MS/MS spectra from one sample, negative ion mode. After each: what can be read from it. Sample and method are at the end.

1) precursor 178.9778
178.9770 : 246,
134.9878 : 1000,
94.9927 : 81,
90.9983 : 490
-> Likely inorganic or metal-containing ion. This scan alone may not settle the call. Observed at 11.5 min. CE 57.

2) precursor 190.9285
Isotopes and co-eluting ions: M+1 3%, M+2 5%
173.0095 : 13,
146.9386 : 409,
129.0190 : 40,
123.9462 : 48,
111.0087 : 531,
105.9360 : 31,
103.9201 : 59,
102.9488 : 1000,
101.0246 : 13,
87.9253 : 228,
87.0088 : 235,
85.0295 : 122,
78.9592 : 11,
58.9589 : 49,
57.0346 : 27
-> Likely inorganic or metal-containing ion. Observed at 11.5 min. CE 57.

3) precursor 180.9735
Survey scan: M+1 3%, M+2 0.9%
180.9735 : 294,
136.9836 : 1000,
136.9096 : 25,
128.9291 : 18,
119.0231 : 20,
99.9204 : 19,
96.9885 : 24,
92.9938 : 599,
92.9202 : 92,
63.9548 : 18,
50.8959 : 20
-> Likely inorganic or metal-containing ion. Observed at 11.6 min. CE 57.

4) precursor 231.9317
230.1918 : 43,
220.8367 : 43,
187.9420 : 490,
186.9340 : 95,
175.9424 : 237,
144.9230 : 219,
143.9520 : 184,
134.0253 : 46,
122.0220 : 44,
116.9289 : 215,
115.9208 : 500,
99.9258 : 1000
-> Likely inorganic or metal-containing ion. Observed at 11.5 min. CE 57.

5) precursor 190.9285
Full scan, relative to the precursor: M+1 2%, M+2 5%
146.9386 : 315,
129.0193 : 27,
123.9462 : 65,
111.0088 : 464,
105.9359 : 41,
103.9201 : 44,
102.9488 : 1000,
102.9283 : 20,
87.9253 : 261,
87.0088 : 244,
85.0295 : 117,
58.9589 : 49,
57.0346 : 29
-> Likely inorganic or metal-containing ion. Observed at 11.5 min. CE 57.

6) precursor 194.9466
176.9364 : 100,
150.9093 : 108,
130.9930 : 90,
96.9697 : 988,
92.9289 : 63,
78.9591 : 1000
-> Likely inorganic or metal-containing ion. Observed at 11.5 min. CE 57.

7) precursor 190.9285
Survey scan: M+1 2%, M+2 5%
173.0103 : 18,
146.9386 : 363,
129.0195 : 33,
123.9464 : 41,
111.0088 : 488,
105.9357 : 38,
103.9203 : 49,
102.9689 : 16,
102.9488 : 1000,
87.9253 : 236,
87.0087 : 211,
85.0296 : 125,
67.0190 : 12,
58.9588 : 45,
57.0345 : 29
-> Likely inorganic or metal-containing ion. Observed at 11.6 min. CE 57.

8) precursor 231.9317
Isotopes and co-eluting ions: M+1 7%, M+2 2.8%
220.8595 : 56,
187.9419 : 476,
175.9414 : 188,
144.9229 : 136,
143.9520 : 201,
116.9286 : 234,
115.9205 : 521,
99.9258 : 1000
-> Likely inorganic or metal-containing ion. Observed at 11.6 min. CE 57.

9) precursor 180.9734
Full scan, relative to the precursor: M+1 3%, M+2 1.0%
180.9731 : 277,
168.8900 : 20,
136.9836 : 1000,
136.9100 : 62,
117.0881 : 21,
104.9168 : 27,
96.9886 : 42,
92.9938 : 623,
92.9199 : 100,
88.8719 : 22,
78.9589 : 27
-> Likely inorganic or metal-containing ion. Observed at 11.5 min. CE 57.

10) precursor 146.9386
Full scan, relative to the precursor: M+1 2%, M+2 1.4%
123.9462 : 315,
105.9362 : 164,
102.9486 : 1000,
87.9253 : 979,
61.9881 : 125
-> Likely iron adduct ion: FeC2H3O4-. Observed at 11.4 min. CE 57.

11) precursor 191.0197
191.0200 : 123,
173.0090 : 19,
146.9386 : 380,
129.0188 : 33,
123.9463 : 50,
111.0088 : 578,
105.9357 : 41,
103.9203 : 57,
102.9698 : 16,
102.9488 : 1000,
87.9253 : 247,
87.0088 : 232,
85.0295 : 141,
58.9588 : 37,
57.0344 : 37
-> Ion formula C6H7O7-; adduct and structure open. Much of the strong signal is not assigned to this ion. The spectrum may be mixed. Observed at 11.5 min. CE 57.

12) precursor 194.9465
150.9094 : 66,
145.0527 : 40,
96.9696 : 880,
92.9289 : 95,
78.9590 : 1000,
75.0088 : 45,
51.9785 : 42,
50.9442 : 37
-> Likely inorganic or metal-containing ion. Observed at 11.5 min. CE 57.

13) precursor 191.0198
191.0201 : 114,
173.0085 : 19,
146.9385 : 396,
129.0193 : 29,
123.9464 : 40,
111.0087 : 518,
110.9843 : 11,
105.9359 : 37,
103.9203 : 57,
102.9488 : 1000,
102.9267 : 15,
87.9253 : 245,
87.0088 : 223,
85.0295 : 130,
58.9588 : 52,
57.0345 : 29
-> Ion formula C6H7O7-; adduct and structure open. Much of the strong signal is not assigned to this ion. The spectrum may be mixed. Observed at 11.5 min. CE 57.

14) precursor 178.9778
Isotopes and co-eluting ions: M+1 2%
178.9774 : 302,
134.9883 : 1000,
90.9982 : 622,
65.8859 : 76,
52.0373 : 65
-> Likely inorganic or metal-containing ion. This scan alone may not settle the call. Observed at 11.5 min. CE 57.

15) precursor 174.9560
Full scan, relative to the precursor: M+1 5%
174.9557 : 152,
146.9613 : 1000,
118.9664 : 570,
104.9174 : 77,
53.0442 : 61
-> Likely inorganic or metal-containing ion. Observed at 11.5 min. CE 57.

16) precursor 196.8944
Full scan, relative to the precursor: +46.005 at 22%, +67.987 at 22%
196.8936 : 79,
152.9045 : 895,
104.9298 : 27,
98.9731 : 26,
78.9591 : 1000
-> Likely inorganic or metal-containing ion. This scan alone may not settle the call. Observed at 11.5 min. CE 57.

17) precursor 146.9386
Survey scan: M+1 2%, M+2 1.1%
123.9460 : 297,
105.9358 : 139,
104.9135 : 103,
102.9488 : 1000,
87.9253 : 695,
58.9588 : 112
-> Likely iron adduct ion: FeC2H3O4-. Observed at 11.6 min. CE 57.

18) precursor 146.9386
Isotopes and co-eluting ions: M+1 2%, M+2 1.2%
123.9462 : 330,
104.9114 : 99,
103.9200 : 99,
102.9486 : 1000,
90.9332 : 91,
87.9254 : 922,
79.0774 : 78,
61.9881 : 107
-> Likely inorganic or metal-containing ion. Observed at 11.5 min. CE 57.

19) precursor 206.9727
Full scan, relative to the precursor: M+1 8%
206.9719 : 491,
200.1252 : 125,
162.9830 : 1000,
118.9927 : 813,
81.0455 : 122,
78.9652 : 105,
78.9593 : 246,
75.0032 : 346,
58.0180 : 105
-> Precursor loses CO2 to 162.9830. Observed at 11.4 min. CE 57.

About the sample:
Source: Homo sapiens
Mass spectrometer: Thermo Q Exactive HF hybrid Orbitrap
Preparation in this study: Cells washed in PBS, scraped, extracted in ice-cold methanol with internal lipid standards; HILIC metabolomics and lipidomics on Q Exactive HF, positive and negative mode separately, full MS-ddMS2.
Treatment: mock infection (DMEM only)
Time: 4 days
Strain: A549
Material: A549 cells
Sample metadata: genotype: Human
Data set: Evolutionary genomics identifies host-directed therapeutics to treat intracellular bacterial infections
